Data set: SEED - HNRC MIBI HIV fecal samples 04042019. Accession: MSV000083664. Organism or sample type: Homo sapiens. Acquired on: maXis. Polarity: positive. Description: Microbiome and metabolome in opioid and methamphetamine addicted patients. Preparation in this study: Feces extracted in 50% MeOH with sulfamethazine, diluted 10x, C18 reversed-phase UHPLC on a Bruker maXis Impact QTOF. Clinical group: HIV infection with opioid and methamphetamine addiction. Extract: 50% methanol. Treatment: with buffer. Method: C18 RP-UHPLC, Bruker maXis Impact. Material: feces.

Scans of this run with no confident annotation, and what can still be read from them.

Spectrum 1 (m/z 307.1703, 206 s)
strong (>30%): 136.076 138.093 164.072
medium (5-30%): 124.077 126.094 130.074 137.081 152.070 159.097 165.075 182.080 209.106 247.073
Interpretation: Unassigned.

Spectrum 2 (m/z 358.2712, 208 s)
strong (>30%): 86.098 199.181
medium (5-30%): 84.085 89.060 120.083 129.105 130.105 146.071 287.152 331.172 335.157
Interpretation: The ion is C18H36N3O4+. This scan alone may not settle the call.

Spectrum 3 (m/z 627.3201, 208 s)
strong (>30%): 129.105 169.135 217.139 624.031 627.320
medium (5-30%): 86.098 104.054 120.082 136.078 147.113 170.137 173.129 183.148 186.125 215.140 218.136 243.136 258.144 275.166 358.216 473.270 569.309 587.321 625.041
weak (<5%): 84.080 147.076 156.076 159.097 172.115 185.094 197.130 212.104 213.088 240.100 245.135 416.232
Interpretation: Low-mass fragments fit 169.135 C9H17N2O+, 120.082 C8H10N+, 86.098 C5H12N+. Possible markers: 120.082 (phenylalanine immonium), 86.098 (leucine or isoleucine immonium).

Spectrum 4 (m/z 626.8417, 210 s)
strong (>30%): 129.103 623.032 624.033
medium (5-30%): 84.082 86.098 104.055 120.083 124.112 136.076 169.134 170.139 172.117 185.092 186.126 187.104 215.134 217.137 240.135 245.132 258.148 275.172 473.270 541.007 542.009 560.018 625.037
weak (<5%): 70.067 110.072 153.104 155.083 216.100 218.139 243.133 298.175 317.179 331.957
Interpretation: Low-mass fragments fit 129.103 C6H13N2O+, 124.112 C8H14N+, 84.082 C5H10N+.

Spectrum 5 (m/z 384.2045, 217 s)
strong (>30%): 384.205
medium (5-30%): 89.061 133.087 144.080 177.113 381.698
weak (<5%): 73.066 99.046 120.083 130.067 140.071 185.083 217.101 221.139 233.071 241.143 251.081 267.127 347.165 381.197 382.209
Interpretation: Low-mass fragments fit 133.087 C6H13O3+, 130.067 C9H8N+, 89.061 C4H9O2+. Possible markers: 133.087 (polyethylene glycol unit), 130.067 (indole methylene), 89.061 (polyethylene glycol unit).

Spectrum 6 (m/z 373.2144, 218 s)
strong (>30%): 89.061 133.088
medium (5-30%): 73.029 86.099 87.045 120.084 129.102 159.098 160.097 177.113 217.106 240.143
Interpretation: Low-mass fragments fit 89.061 C4H9O2+, 87.045 C4H7O2+, 73.029 C3H5O2+. Possible markers: 89.061 (polyethylene glycol unit).

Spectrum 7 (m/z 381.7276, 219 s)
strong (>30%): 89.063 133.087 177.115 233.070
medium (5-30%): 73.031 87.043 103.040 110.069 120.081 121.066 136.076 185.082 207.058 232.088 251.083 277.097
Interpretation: Low-mass fragments fit 133.087 C6H13O3+, 121.066 C8H9O+, 120.081 C8H10N+, 103.040 C4H7O3+. Possible markers: 133.087 (polyethylene glycol unit), 120.081 (phenylalanine immonium).

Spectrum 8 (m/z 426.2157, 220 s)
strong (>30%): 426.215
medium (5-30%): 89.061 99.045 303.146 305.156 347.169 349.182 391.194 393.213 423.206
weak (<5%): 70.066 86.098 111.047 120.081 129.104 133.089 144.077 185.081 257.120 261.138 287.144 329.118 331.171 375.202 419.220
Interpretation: Low-mass fragments fit 120.081 C8H10N+, 99.045 C5H7O2+, 89.061 C4H9O2+, 70.066 C4H8N+. Possible markers: 120.081 (phenylalanine immonium), 89.061 (polyethylene glycol unit), 70.066 (proline immonium).

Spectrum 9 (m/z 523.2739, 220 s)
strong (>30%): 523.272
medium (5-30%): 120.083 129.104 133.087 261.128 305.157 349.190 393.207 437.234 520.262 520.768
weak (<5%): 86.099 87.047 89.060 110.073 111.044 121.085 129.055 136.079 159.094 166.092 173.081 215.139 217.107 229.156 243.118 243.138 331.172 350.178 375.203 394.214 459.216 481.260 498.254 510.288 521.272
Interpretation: Low-mass fragments fit 129.104 C6H13N2O+, 89.060 C4H9O2+. Possible markers: 89.060 (polyethylene glycol unit).

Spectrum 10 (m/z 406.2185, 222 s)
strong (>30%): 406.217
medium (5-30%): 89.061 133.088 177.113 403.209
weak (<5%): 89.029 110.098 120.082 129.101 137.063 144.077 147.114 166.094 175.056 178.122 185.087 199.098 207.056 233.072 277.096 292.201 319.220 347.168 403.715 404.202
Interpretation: Low-mass fragments fit 144.077 C5H10N3O2+, 133.088 C6H13O3+, 120.082 C8H10N+, 110.098 C7H12N+, 89.061 C4H9O2+. Possible markers: 133.088 (polyethylene glycol unit), 89.061 (polyethylene glycol unit).

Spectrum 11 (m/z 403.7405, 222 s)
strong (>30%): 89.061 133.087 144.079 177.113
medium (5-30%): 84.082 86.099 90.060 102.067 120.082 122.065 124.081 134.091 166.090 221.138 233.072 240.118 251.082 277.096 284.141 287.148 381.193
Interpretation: Low-mass fragments fit 120.082 C8H10N+, 89.061 C4H9O2+, 84.082 C5H10N+. Possible markers: 89.061 (polyethylene glycol unit).

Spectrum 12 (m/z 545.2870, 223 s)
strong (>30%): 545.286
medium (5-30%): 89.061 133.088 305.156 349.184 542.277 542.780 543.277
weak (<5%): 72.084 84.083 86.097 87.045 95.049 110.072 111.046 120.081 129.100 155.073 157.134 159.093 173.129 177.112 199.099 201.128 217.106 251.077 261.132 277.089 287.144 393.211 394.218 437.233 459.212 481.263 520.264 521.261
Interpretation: Low-mass fragments fit 159.093 C10H11N2+, 133.088 C6H13O3+, 110.072 C5H8N3+, 89.061 C4H9O2+, 87.045 C4H7O2+, 86.097 C5H12N+. Possible markers: 133.088 (polyethylene glycol unit), 89.061 (polyethylene glycol unit), 86.097 (leucine or isoleucine immonium).

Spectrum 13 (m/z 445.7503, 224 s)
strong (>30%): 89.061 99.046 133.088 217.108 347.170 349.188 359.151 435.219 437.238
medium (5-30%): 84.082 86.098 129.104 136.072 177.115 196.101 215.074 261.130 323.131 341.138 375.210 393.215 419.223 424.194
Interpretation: Low-mass fragments fit 89.061 C4H9O2+, 86.098 C5H12N+. Possible markers: 89.061 (polyethylene glycol unit), 86.098 (leucine or isoleucine immonium).

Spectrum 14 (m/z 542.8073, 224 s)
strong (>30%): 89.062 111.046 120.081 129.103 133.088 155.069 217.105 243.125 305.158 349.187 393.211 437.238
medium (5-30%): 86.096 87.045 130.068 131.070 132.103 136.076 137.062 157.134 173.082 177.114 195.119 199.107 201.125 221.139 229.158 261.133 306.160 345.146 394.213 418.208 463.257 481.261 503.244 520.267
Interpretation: Low-mass fragments fit 132.103 C6H14NO2+, 120.081 C8H10N+, 87.045 C4H7O2+. Possible markers: 120.081 (phenylalanine immonium).

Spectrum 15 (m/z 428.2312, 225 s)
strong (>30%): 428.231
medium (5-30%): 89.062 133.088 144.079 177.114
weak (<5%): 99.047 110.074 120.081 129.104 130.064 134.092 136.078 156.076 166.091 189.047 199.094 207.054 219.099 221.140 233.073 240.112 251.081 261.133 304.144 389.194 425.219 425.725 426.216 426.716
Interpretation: Low-mass fragments fit 133.088 C6H13O3+, 129.104 C6H13N2O+, 120.081 C8H10N+. Possible markers: 133.088 (polyethylene glycol unit).

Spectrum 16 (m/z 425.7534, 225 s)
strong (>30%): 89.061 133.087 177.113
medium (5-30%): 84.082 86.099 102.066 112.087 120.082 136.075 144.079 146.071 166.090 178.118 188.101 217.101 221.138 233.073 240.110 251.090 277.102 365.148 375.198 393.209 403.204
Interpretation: Low-mass fragments fit 133.087 C6H13O3+, 120.082 C8H10N+, 112.087 C5H10N3+, 102.066 C3H8N3O+. Possible markers: 133.087 (polyethylene glycol unit), 120.082 (phenylalanine immonium).
